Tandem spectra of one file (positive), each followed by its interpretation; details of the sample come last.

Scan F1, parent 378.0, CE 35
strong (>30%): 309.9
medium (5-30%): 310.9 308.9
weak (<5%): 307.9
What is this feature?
Tentative composition C15H17Cl3N3O2+. The selected precursor is its M+2 isotope peak. Retention time: 10.5 min.

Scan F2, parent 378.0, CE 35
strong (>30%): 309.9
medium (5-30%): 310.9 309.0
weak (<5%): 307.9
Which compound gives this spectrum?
The ion is C15H17Cl3N3O2+. The selected precursor is its M+2 isotope peak. Retention time: 8.3 min.

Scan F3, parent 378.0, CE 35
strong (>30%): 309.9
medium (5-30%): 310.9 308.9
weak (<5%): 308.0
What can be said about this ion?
The ion is C15H17Cl3N3O2+. The selected precursor is its M+2 isotope peak. Retention time: 10.3 min.

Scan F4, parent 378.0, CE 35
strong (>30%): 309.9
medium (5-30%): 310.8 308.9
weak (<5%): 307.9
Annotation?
The ion is C15H17Cl3N3O2+. The selected precursor is its M+2 isotope peak. Retention time: 7.7 min.

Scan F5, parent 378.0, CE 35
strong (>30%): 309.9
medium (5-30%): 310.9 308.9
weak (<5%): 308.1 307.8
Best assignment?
Tentative composition C15H17Cl3N3O2+. The selected precursor is its M+2 isotope peak. Retention time: 8.9 min.

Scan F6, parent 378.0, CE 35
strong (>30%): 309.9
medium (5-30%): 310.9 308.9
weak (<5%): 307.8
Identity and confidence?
The ion is C15H17Cl3N3O2+. The selected precursor is its M+2 isotope peak. Retention time: 9.2 min.

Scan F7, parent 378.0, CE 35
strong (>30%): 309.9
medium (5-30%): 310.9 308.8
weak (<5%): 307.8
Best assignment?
The ion is C15H17Cl3N3O2+. The selected precursor is its M+2 isotope peak. Retention time: 8.7 min.

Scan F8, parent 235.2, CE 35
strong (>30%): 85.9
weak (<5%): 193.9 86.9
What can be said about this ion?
Tentative composition C14H23N2O+. This spectrum alone may not be enough to confirm it. Retention time: 9.9 min.

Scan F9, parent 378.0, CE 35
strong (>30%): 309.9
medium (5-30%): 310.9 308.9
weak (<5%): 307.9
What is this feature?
The ion is C15H17Cl3N3O2+. The selected precursor is its M+2 isotope peak. Retention time: 8.6 min.

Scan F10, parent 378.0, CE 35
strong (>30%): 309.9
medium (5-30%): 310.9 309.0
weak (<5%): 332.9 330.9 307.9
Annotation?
The ion is C15H17Cl3N3O2+. The selected precursor is its M+2 isotope peak. Retention time: 10.2 min.

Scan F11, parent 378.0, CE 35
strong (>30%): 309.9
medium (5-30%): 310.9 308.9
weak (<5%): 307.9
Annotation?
Tentative composition C15H17Cl3N3O2+. The selected precursor is its M+2 isotope peak. Retention time: 9.3 min.

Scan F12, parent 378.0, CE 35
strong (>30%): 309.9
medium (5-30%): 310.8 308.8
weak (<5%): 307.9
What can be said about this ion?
The ion is C15H17Cl3N3O2+. The selected precursor is its M+2 isotope peak. Retention time: 10.0 min.

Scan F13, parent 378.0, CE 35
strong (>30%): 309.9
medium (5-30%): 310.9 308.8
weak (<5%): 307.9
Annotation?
The ion is C15H17Cl3N3O2+. The selected precursor is its M+2 isotope peak. Retention time: 9.4 min.

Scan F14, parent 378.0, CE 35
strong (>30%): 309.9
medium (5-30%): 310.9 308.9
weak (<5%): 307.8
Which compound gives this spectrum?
The ion is C15H17Cl3N3O2+. The selected precursor is its M+2 isotope peak. Retention time: 8.8 min.

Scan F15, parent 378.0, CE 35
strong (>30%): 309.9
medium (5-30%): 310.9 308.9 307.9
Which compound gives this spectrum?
Tentative composition C15H17Cl3N3O2+. The selected precursor is its M+2 isotope peak. Retention time: 9.5 min.

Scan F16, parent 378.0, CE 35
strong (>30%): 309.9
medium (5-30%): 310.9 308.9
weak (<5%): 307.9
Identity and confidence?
The ion is C15H17Cl3N3O2+. The selected precursor is its M+2 isotope peak. Retention time: 8.0 min.

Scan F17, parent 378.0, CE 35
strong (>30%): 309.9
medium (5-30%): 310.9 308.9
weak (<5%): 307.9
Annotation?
The ion is C15H17Cl3N3O2+. The selected precursor is its M+2 isotope peak. Retention time: 9.0 min.

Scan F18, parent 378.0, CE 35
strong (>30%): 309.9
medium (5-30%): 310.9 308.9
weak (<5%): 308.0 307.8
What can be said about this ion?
The ion is C15H17Cl3N3O2+. The selected precursor is its M+2 isotope peak. Retention time: 7.8 min.

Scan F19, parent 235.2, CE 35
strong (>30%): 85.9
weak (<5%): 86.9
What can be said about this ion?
Tentative composition C14H23N2O+. This spectrum alone may not be enough to confirm it. Retention time: 8.0 min.

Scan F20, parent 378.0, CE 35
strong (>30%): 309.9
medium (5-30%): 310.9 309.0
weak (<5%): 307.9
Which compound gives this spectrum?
The ion is C15H17Cl3N3O2+. The selected precursor is its M+2 isotope peak. Retention time: 8.5 min.

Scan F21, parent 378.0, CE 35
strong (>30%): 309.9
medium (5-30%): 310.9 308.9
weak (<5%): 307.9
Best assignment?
Tentative composition C15H17Cl3N3O2+. The selected precursor is its M+2 isotope peak. Retention time: 7.6 min.

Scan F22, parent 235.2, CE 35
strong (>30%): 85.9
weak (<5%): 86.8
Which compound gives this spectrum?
Tentative composition C14H23N2O+. This spectrum alone may not be enough to confirm it. Retention time: 9.0 min.

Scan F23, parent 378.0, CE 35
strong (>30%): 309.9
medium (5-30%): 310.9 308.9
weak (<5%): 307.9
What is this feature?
The ion is C15H17Cl3N3O2+. The selected precursor is its M+2 isotope peak. Retention time: 9.9 min.

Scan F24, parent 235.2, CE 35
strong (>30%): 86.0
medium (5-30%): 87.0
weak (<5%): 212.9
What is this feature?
Tentative composition C14H23N2O+. This spectrum alone may not be enough to confirm it. Retention time: 7.3 min.

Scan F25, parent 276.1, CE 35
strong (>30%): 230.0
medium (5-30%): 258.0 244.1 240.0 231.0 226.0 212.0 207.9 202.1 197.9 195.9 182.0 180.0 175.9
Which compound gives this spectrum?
Tentative composition C11H18NO7+. This spectrum alone may not be enough to confirm it. Retention time: 7.3 min.

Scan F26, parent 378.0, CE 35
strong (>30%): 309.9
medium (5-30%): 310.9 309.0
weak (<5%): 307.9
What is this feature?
The ion is C15H17Cl3N3O2+. The selected precursor is its M+2 isotope peak. Retention time: 9.8 min.

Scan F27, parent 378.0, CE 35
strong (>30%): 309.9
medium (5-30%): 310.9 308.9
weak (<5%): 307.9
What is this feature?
The ion is C15H17Cl3N3O2+. The selected precursor is its M+2 isotope peak. Retention time: 9.4 min.

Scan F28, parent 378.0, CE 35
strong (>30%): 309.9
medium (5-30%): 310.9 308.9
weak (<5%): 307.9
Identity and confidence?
The ion is C15H17Cl3N3O2+. The selected precursor is its M+2 isotope peak. Retention time: 7.9 min.

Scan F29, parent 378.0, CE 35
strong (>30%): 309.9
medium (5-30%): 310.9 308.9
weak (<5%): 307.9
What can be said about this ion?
The ion is C15H17Cl3N3O2+. The selected precursor is its M+2 isotope peak. Retention time: 7.4 min.

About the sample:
Study organism: Lotus japonicus
MS platform: LTQ-FT (Thermo Fisher Scientific)
This injection: ecotype: MG-20; tissue: leaf; organism: Lotus japonicus
Project: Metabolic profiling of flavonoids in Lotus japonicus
